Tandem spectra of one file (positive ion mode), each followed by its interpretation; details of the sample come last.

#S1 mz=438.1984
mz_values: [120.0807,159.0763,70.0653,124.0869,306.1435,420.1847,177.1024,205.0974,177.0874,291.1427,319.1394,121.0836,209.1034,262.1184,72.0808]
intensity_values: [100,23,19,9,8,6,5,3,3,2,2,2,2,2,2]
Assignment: Low-mass fragments fit 159.0763 C6H11N2O3+, 124.0869 C6H10N3+, 120.0807 C8H10N+, 70.0653 C4H8N+. Formula candidates: C19H28N5O7+ 0.30. Retention time: 1.1 min.

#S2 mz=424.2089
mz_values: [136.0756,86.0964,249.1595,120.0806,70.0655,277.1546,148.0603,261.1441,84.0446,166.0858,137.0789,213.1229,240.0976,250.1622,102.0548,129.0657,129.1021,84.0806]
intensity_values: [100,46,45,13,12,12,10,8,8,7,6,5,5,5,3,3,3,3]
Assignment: Tentatively Tyr-Leu-Glu, CC(C)CC(NC(=O)C(N)Cc1ccc(O)cc1)C(=O)NC(CCC(=O)O)C(=O)O or a related isomer (C20H29N3O7, [M+H]+). Likely class: Polypeptides. Retention time: 1.1 min.
Structure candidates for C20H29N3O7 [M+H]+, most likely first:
  Tyr-Leu-Glu, CC(C)CC(NC(=O)C(N)Cc1ccc(O)cc1)C(=O)NC(CCC(=O)O)C(=O)O (0.10)
  Leu-Tyr-Glu, CC(C)CC(N)C(=O)NC(Cc1ccc(O)cc1)C(=O)NC(CCC(=O)O)C(=O)O (0.04)
  Tyr-Ile-Glu, CCC(C)C(NC(=O)C(N)Cc1ccc(O)cc1)C(=O)NC(CCC(=O)O)C(=O)O (0.04)
  something else (0.82)
Peak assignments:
  277.1546 C15H21N2O3+
  261.1441 C11H21N2O5+
  249.1595 C14H21N2O2+
  240.0976 C10H14N3O4+
  213.1229 C10H17N2O3+
  166.0858 C9H12NO2+
  148.0603 C5H10NO4+
  136.0756 C8H10NO+
  120.0806 C8H10N+
  86.0964 C5H12N+
  84.0446 C4H6NO+
  70.0655 C4H8N+

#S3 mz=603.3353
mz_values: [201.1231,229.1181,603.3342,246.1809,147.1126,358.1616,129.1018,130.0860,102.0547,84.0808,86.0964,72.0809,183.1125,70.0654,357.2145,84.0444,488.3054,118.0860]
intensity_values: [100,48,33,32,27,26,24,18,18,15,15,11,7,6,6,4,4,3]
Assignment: Low-mass fragments fit 147.1126 C6H15N2O2+, 130.0860 C6H12NO2+, 129.1018 C6H13N2O+, 102.0547 C4H8NO2+, 86.0964 C5H12N+, 84.0808 C5H10N+, 72.0809 C4H10N+, 70.0654 C4H8N+. Retention time: 1.1 min.

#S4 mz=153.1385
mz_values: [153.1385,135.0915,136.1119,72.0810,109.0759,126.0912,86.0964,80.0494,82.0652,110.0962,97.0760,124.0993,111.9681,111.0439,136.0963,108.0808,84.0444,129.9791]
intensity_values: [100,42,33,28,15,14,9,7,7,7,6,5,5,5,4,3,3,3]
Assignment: Ion formula C9H17N2+; adduct and structure open. Retention time: 1.1 min.
Peak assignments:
  153.1385 C9H17N2+ (precursor)
  136.1119 C9H14N+ (loss of NH3)
  110.0962 C7H12N+ (loss of C2H5N)
  109.0759 C6H9N2+ (loss of C3H8)
  108.0808 C7H10N+ (loss of C2H7N)
  97.0760 C5H9N2+ (loss of C4H8)
  86.0964 C5H12N+ (loss of C4H5N)
  82.0652 C5H8N+ (loss of C4H9N)
  80.0494 C5H6N+ (loss of C4H11N)
  72.0810 C4H10N+ (loss of C5H7N)

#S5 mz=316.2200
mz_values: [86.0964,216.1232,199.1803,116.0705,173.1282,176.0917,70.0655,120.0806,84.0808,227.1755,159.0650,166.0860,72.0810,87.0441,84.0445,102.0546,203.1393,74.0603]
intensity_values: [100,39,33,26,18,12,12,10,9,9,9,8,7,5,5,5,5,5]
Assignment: Low-mass fragments fit 116.0705 C5H10NO2+, 87.0441 C4H7O2+, 86.0964 C5H12N+, 84.0808 C5H10N+, 72.0810 C4H10N+, 70.0655 C4H8N+. Retention time: 1.2 min.

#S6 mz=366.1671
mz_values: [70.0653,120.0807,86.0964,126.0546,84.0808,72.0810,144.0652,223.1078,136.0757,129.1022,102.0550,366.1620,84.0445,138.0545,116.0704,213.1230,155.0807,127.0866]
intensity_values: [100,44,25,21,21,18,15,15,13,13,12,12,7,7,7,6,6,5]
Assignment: Ion C17H24N3O6+, likely [M+H]+ of C17H23N3O6; structure open. Retention time: 1.2 min.
Peak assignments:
  366.1620 C17H24N3O6+ (precursor)
  223.1078 C11H15N2O3+
  213.1230 C10H17N2O3+
  155.0807 C7H11N2O2+
  144.0652 C6H10NO3+
  138.0545 C7H8NO2+
  136.0757 C8H10NO+
  129.1022 C6H13N2O+
  127.0866 C6H11N2O+
  126.0546 C6H8NO2+
  120.0807 C8H10N+
  116.0704 C5H10NO2+
  102.0550 C4H8NO2+
  86.0964 C5H12N+
  84.0808 C5H10N+
  84.0445 C4H6NO+
  72.0810 C4H10N+
  70.0653 C4H8N+

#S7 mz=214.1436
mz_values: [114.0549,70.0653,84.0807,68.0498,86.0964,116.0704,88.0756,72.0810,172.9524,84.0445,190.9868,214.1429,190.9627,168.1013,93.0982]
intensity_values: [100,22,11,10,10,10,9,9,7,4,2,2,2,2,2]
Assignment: Ion C11H20NO3+, likely [M+H]+ of C11H19NO3; structure open. Likely class: Carboxylic acids and derivatives. Retention time: 1.2 min.
Peak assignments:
  214.1429 C11H20NO3+ (precursor)
  116.0704 C5H10NO2+ (loss of C6H10O)
  114.0549 C5H8NO2+
  88.0756 C4H10NO+
  86.0964 C5H12N+
  84.0807 C5H10N+
  72.0810 C4H10N+
  70.0653 C4H8N+
  68.0498 C4H6N+

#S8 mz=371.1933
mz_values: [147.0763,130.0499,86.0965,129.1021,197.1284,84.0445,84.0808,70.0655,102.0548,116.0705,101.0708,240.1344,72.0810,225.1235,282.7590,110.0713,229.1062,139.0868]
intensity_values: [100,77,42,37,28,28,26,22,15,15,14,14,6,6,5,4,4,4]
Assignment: Ion C16H27N4O6+, likely [M+H]+ of C16H26N4O6; structure open. Retention time: 1.2 min.
Structure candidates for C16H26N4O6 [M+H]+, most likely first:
  CC(C)CC(NC(=O)C1CCC(=O)N1)C(=O)NC(CCC(N)=O)C(=O)O (in silico) (0.07)
  CCC(C)C(NC(=O)C1CCC(=O)N1)C(=O)NC(CCC(N)=O)C(=O)O (in silico) (0.05)
  something else (0.88)
Peak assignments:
  240.1344 C11H18N3O3+
  225.1235 C11H17N2O3+
  197.1284 C10H17N2O2+
  147.0763 C5H11N2O3+
  130.0499 C5H8NO3+
  129.1021 C6H13N2O+
  116.0705 C5H10NO2+
  102.0548 C4H8NO2+
  101.0708 C4H9N2O+
  86.0965 C5H12N+
  84.0808 C5H10N+
  84.0445 C4H6NO+
  72.0810 C4H10N+
  70.0655 C4H8N+

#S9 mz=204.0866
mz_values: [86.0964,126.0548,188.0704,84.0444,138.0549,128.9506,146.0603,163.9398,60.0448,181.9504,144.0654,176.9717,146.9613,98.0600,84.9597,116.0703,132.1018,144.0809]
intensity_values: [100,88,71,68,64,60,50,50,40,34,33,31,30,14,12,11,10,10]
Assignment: Tentatively N-acetylglucosamine, CC(=O)NC1C(O)OC(CO)C(O)C1O or a related isomer (C8H15NO6, [M+H-H2O]+). Likely class: Organooxygen compounds. Retention time: 1.2 min.
Structure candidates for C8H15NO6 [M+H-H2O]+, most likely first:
  N-acetylglucosamine, CC(=O)NC1C(O)OC(CO)C(O)C1O (0.40)
  N-Acetyl-D-Mannosamine, CC(=O)NC(C=O)C(O)C(O)C(O)CO (0.04)
  CC(=O)NC1C(O)C(O)OC(CO)C1O (0.03)
  something else (0.53)
Peak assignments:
  144.0654 C6H10NO3+ (loss of C2H4O2)
  138.0549 C7H8NO2+ (loss of CH6O3)
  132.1018 C6H14NO2+ (loss of C2O3)
  126.0548 C6H8NO2+ (loss of C2H6O3)
  116.0703 C5H10NO2+ (loss of C3H4O3)
  98.0600 C5H8NO+
  86.0964 C5H12N+
  84.0444 C4H6NO+
  60.0448 C2H6NO+

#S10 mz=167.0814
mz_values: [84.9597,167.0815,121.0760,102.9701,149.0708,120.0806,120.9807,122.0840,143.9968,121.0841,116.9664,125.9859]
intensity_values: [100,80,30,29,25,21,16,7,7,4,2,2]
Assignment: Ion formula probably C8H11N2O2+. Retention time: 1.3 min.

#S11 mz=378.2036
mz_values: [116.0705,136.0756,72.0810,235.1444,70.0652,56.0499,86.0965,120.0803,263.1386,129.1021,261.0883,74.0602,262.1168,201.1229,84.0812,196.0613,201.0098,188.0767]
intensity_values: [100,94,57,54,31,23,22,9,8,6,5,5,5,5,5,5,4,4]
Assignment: Tentatively Tyr-Val-Pro, CC(C)C(NC(=O)C(N)Cc1ccc(O)cc1)C(=O)N1CCCC1C(=O)O or a related isomer (C19H27N3O5, [M+H]+). Likely class: Carboxylic acids and derivatives. Retention time: 1.3 min.
Structure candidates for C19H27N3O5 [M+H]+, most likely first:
  Val-Tyr-Pro, CC(C)C(N)C(=O)NC(Cc1ccc(O)cc1)C(=O)N1CCCC1C(=O)O (0.27)
  Tyr-Val-Pro, CC(C)C(NC(=O)C(N)Cc1ccc(O)cc1)C(=O)N1CCCC1C(=O)O (0.20)
  something else (0.53)
Peak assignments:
  263.1386 C14H19N2O3+
  235.1444 C13H19N2O2+
  201.1229 C9H17N2O3+
  136.0756 C8H10NO+
  129.1021 C6H13N2O+
  120.0803 C8H10N+
  116.0705 C5H10NO2+
  86.0965 C5H12N+
  84.0812 C5H10N+
  74.0602 C3H8NO+
  72.0810 C4H10N+
  70.0652 C4H8N+
  56.0499 C3H6N+

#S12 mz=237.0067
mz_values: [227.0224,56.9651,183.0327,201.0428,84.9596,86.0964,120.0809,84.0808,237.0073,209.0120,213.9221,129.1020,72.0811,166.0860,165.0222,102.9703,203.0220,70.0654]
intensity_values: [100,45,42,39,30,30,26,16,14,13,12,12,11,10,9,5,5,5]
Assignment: Reads as calcium adduct ion (CaC9H9O5+). Retention time: 1.3 min.

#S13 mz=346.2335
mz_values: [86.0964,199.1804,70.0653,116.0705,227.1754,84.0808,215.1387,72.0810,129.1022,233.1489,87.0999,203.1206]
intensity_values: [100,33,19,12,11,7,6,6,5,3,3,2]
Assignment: Tentatively Leu-Leu-Thr, CC(C)CC(N)C(=O)NC(CC(C)C)C(=O)NC(C(=O)O)C(C)O or a related isomer (C16H31N3O5, [M+H]+). Likely class: Polypeptides. Retention time: 1.4 min.
Peak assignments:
  227.1754 C12H23N2O2+
  215.1387 C10H19N2O3+
  199.1804 C11H23N2O+
  129.1022 C6H13N2O+
  116.0705 C5H10NO2+
  86.0964 C5H12N+
  84.0808 C5H10N+
  72.0810 C4H10N+
  70.0653 C4H8N+

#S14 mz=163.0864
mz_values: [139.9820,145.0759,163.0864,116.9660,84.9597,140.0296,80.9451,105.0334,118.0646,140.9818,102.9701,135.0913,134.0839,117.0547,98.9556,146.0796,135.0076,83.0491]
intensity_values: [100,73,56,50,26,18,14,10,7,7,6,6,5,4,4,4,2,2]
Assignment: Ion formula probably C9H11N2O+. Much of the strong signal is not assigned to this ion. Retention time: 1.4 min.

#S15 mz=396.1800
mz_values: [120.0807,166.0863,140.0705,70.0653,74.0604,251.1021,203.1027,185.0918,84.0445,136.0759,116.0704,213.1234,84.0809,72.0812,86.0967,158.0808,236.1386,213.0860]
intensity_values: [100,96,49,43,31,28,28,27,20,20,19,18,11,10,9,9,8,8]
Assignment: Low-mass fragments fit 158.0808 C7H12NO3+, 140.0705 C7H10NO2+, 136.0759 C8H10NO+, 120.0807 C8H10N+, 116.0704 C5H10NO2+, 86.0967 C5H12N+, 84.0809 C5H10N+, 84.0445 C4H6NO+, 74.0604 C3H8NO+, 72.0812 C4H10N+, 70.0653 C4H8N+. Formula candidates: C15H30N3O7S+ 0.11. Retention time: 1.4 min.

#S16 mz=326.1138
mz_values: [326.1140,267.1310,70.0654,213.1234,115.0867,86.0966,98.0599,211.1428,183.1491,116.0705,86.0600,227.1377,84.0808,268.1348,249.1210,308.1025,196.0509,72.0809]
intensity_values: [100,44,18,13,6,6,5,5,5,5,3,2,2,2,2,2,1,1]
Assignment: Low-mass fragments fit 116.0705 C5H10NO2+, 115.0867 C5H11N2O+, 98.0599 C5H8NO+, 86.0966 C5H12N+, 86.0600 C4H8NO+, 70.0654 C4H8N+. Formula candidates: C12H21N3NaO4S+ 0.13. Retention time: 1.5 min.

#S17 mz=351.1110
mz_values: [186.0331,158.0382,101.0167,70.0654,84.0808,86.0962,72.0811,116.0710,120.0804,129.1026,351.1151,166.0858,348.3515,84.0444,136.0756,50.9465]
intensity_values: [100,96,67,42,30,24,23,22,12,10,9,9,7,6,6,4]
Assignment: Low-mass fragments fit 136.0756 C8H10NO+, 129.1026 C6H13N2O+, 120.0804 C8H10N+, 116.0710 C5H10NO2+, 86.0962 C5H12N+, 84.0808 C5H10N+, 84.0444 C4H6NO+, 72.0811 C4H10N+, 70.0654 C4H8N+. Formula candidates: C15H19N4O4S+ 0.21. Retention time: 1.5 min.

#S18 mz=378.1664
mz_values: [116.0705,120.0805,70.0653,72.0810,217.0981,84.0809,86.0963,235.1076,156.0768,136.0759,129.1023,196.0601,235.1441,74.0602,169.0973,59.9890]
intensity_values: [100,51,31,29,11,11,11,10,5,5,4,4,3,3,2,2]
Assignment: Tentatively Phe-Asp-Pro, NC(Cc1ccccc1)C(=O)NC(CC(=O)O)C(=O)N1CCCC1C(=O)O or a related isomer (C18H23N3O6, [M+H]+). Likely class: Carboxylic acids and derivatives. Retention time: 1.6 min.
Structure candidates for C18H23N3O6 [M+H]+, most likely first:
  Asp-Phe-Pro, NC(CC(=O)O)C(=O)NC(Cc1ccccc1)C(=O)N1CCCC1C(=O)O (0.30)
  Phe-Asp-Pro, NC(Cc1ccccc1)C(=O)NC(CC(=O)O)C(=O)N1CCCC1C(=O)O (0.13)
  something else (0.57)
Peak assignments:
  235.1076 C12H15N2O3+
  156.0768 C6H10N3O2+
  136.0759 C8H10NO+
  120.0805 C8H10N+
  116.0705 C5H10NO2+
  86.0963 C5H12N+
  84.0809 C5H10N+
  72.0810 C4H10N+
  70.0653 C4H8N+

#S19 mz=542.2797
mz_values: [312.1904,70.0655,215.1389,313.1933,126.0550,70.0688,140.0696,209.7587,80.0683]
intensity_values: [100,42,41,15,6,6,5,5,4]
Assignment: Low-mass fragments fit 126.0550 C6H8NO2+, 70.0655 C4H8N+. Retention time: 1.6 min.

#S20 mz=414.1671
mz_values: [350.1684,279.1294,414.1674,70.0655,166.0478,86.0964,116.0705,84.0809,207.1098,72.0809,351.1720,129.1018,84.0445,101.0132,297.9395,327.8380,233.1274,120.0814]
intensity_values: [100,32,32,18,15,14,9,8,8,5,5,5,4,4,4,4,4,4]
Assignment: Ion formula probably C16H29N3NaO6S+. Retention time: 1.7 min.
Structure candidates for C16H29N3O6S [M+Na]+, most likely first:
  CCC(C)C(NC(=O)C(CCS(C)=O)NC(C)=O)C(=O)NC(C)C(=O)O (in silico) (0.07)
  CC(=O)NC(CCS(C)=O)C(=O)NC(CC(C)C)C(=O)NC(C)C(=O)O (in silico) (0.06)
  something else (0.87)
Peak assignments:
  414.1674 C16H29N3NaO6S+ (precursor)
  350.1684 C15H25N3NaO5+ (loss of CH4OS)
  279.1294 C15H21NO2S+•
  233.1274 C13H17N2O2+
  207.1098 C9H16N2NaO2+
  166.0478 C6H9NNaO3+
  129.1018 C6H13N2O+
  120.0814 C8H10N+
  116.0705 C5H10NO2+
  86.0964 C5H12N+
  84.0809 C5H10N+
  84.0445 C4H6NO+
  72.0809 C4H10N+
  70.0655 C4H8N+

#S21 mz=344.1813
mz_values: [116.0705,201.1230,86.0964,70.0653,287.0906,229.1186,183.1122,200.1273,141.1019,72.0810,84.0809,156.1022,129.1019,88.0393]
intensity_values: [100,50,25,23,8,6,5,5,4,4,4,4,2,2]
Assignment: Tentatively Asp-Ile-Pro, CCC(C)C(NC(=O)C(N)CC(=O)O)C(=O)N1CCCC1C(=O)O or a related isomer (C15H25N3O6, [M+H]+). Retention time: 1.8 min.
Structure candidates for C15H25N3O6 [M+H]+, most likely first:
  Asp-Ile-Pro, CCC(C)C(NC(=O)C(N)CC(=O)O)C(=O)N1CCCC1C(=O)O (0.35)
  Asp-Leu-Pro, CC(C)CC(NC(=O)C(N)CC(=O)O)C(=O)N1CCCC1C(=O)O (0.05)
  something else (0.60)
Peak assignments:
  229.1186 C10H17N2O4+
  201.1230 C9H17N2O3+
  200.1273 C10H18NO3+
  183.1122 C9H15N2O2+
  141.1019 C7H13N2O+
  116.0705 C5H10NO2+
  86.0964 C5H12N+
  72.0810 C4H10N+
  70.0653 C4H8N+

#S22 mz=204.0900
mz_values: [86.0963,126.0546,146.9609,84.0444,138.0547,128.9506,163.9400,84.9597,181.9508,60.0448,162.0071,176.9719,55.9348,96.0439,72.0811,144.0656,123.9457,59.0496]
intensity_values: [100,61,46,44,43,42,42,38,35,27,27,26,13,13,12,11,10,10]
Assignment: Low-mass fragments fit 138.0547 C7H8NO2+, 86.0963 C5H12N+, 84.0444 C4H6NO+, 72.0811 C4H10N+, 60.0448 C2H6NO+, 59.0496 C3H7O+. Retention time: 1.8 min.

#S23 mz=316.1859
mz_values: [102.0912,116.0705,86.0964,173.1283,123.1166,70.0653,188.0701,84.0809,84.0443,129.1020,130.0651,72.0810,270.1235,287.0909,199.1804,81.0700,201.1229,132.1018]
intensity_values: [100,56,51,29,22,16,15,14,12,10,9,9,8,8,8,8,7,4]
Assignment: Low-mass fragments fit 173.1283 C8H17N2O2+, 130.0651 C9H8N+, 129.1020 C6H13N2O+, 123.1166 C9H15+, 116.0705 C5H10NO2+, 102.0912 C5H12NO+, 86.0964 C5H12N+, 84.0809 C5H10N+, 84.0443 C4H6NO+, 81.0700 C6H9+, 72.0810 C4H10N+, 70.0653 C4H8N+. Formula candidates: C14H26N3O5+ 0.48. Retention time: 1.9 min.

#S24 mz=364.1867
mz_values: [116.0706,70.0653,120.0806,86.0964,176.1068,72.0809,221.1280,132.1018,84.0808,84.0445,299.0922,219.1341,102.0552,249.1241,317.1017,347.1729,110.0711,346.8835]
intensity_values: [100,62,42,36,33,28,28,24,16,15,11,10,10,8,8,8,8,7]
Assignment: Tentatively Phe-Thr-Pro, CC(O)C(NC(=O)C(N)Cc1ccccc1)C(=O)N1CCCC1C(=O)O or a related isomer (C18H25N3O5, [M+H]+). Likely class: Carboxylic acids and derivatives. Retention time: 1.9 min.
Structure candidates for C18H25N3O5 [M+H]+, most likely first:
  Phe-Thr-Pro, CC(O)C(NC(=O)C(N)Cc1ccccc1)C(=O)N1CCCC1C(=O)O (0.60)
  Thr-Phe-Pro, CC(O)C(N)C(=O)NC(Cc1ccccc1)C(=O)N1CCCC1C(=O)O (0.06)
  something else (0.34)
Peak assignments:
  249.1241 C13H17N2O3+
  221.1280 C12H17N2O2+
  219.1341 C9H19N2O4+
  176.1068 C11H14NO+
  132.1018 C6H14NO2+
  120.0806 C8H10N+
  116.0706 C5H10NO2+
  110.0711 C5H8N3+
  102.0552 C4H8NO2+
  86.0964 C5H12N+
  84.0808 C5H10N+
  84.0445 C4H6NO+
  72.0809 C4H10N+
  70.0653 C4H8N+

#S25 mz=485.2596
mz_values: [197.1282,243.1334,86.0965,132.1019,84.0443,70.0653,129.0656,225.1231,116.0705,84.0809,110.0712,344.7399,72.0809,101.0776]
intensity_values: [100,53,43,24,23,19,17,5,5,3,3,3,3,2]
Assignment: Ion formula probably C22H37N4O8+. Likely class: Carboxylic acids and derivatives. Retention time: 1.9 min.
Peak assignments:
  243.1334 C11H19N2O4+
  225.1231 C11H17N2O3+
  197.1282 C10H17N2O2+
  132.1019 C6H14NO2+
  129.0656 C5H9N2O2+
  116.0705 C5H10NO2+
  86.0965 C5H12N+
  84.0443 C4H6NO+
  70.0653 C4H8N+

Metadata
Organism or sample type: Homo sapiens
MS platform: Q Exactive
Study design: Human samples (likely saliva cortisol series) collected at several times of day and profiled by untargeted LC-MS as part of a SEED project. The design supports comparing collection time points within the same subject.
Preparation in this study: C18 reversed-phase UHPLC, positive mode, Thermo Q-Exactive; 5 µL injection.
Time: waking
Method: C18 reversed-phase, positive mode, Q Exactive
Study: SEED - - part 1 Jan 2018
